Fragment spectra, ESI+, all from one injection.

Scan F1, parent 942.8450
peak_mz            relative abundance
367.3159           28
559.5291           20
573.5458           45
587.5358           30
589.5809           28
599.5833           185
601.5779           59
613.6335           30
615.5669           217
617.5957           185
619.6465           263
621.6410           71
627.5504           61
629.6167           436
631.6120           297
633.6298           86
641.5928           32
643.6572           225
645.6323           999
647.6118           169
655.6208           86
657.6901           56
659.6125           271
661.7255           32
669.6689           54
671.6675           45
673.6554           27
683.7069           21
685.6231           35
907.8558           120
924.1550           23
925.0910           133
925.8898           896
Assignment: Best ion formula, uncertain: C60H112NO6+. RT = 1732 s

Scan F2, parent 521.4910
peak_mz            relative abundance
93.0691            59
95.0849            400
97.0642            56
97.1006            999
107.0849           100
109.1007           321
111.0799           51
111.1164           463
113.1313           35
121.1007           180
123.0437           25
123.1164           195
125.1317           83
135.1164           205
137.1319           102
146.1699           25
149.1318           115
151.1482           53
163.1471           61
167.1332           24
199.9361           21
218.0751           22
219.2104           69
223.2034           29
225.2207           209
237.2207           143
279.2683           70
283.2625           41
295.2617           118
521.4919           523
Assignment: Tentative formulas, best first: C34H65O3+ (100% of fragment height). Under C34H65O3+: fragments: 295.2617 C19H35O2+, 283.2625 C18H35O2+, 279.2683 C19H35O+, 237.2207 C16H29O+, 225.2207 C15H29O+, 219.2104 C16H27+, 163.1471 C12H19+, 151.1482 C11H19+, 149.1318 C11H17+, 137.1319 C10H17+, 135.1164 C10H15+, 125.1317 C9H17+, 123.1164 C9H15+, 121.1007 C9H13+, 111.1164 C8H15+, 111.0799 C7H11O+, 109.1007 C8H13+, 107.0849 C8H11+, 97.1006 C7H13+, 97.0642 C6H9O+, 95.0849 C7H11+, 93.0691 C7H9+. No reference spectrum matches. RT = 1732 s

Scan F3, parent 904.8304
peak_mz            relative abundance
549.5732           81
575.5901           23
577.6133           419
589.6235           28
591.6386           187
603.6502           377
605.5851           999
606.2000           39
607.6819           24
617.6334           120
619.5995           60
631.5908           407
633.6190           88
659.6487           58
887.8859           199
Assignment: Composition C57H110NO6+; not identified further. Likely class: Glycerolipids. This scan alone may not settle the call. RT = 1734 s.
Peak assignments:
- 619.5995 = C41H79O3+
- 605.5851 = C40H77O3+

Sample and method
Source given for the study: soil microbial community
Mass spectrometer: LTQ Orbitrap Velos Pro
Preparation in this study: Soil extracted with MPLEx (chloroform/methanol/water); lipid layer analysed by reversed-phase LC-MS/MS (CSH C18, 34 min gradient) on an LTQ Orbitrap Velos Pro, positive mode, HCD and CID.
Sample metadata: time: 20 min after wet-up; method: LC-MS/MS positive mode, reversed-phase lipidomics; material: arid grassland soil; treatment: rewetting with water to 19% gravimetric water
Data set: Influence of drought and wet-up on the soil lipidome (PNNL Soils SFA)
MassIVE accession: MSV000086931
